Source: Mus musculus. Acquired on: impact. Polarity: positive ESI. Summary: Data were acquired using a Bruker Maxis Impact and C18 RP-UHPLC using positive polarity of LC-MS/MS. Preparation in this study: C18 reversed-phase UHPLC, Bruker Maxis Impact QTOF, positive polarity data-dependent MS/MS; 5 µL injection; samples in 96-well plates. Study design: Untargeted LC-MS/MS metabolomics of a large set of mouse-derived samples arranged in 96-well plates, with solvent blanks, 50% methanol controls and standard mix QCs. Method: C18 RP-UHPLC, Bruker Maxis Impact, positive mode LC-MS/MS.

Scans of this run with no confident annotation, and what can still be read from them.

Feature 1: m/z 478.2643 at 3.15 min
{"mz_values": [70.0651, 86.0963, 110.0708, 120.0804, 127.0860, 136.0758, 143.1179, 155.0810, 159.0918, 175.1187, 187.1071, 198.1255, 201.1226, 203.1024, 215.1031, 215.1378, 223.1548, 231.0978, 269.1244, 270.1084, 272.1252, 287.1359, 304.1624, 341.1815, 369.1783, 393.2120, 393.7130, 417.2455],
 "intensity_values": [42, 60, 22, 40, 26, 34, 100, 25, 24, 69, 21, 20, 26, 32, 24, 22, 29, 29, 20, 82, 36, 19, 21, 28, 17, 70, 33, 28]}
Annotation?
C21H37N5NaO6+; most likely C21H37N5O6 as [M+Na]+. No structure assigned. Another ion of the same compound would help confirm this.
Assigned peaks: m/z 70.0651 C4H8N+ | m/z 86.0963 C5H12N+ | m/z 110.0708 C5H8N3+ | m/z 127.0860 C6H11N2O+ | m/z 136.0758 C8H10NO+ | m/z 143.1179 C7H15N2O+ | m/z 155.0810 C7H11N2O2+ | m/z 159.0918 C10H11N2+ | m/z 175.1187 C6H15N4O2+ | m/z 187.1071 C8H15N2O3+ | m/z 198.1255 C12H17NNa+ | m/z 201.1226 C9H17N2O3+ | m/z 203.1024 C8H15N2O4+ | m/z 215.1378 C10H19N2O3+ | m/z 223.1548 C11H19N4O+ | m/z 272.1252 C14H19NNaO3+ | m/z 287.1359 C14H20N2NaO3+ (loss of C7H17N3O3) | m/z 304.1624 C14H23N3NaO3+ (loss of C7H14N2O3) | m/z 393.2120 C19H29N4O5+ (loss of C2H8NNaO) | m/z 417.2455 C20H34N4NaO4+ (loss of CH3NO2)

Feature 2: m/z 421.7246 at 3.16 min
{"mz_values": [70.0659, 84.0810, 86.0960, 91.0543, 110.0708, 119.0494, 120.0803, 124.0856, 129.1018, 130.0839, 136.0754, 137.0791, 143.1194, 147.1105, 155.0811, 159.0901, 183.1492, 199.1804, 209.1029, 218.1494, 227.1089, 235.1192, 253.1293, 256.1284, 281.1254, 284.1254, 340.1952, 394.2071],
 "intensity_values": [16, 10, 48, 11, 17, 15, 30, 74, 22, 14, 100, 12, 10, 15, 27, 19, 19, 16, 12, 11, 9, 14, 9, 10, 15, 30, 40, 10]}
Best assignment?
Low-mass fragments fit 155.0811 C7H11N2O2+, 136.0754 C8H10NO+, 110.0708 C5H8N3+, 91.0543 C7H7+, 86.0960 C5H12N+, 84.0810 C5H10N+. Possible markers: 136.0754 (tyrosine immonium), 110.0708 (histidine immonium), 86.0960 (leucine or isoleucine immonium).

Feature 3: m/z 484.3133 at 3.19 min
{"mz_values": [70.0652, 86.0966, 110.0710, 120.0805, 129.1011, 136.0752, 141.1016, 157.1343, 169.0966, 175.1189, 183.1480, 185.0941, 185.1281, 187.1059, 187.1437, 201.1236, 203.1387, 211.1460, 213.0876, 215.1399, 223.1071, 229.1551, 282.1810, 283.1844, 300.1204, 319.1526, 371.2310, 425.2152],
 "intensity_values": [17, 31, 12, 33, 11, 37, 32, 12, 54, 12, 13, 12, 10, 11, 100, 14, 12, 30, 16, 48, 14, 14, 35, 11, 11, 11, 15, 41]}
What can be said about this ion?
C23H42N5O6+; most likely C23H41N5O6 as [M+H]+. No structure assigned. Class: Polypeptides. This scan alone may not settle the call.
Assigned peaks: m/z 70.0652 C4H8N+ | m/z 86.0966 C5H12N+ | m/z 110.0710 C5H8N3+ | m/z 136.0752 C8H10NO+ | m/z 141.1016 C7H13N2O+ | m/z 169.0966 C8H13N2O2+ | m/z 175.1189 C6H15N4O2+ | m/z 183.1480 C10H19N2O+ | m/z 185.0941 C11H11N3+• | m/z 185.1281 C9H17N2O2+ | m/z 187.1437 C9H19N2O2+ | m/z 201.1236 C9H17N2O3+ | m/z 203.1387 C9H19N2O3+ | m/z 223.1071 C11H15N2O3+ | m/z 229.1551 C11H21N2O3+ | m/z 282.1810 C14H24N3O3+
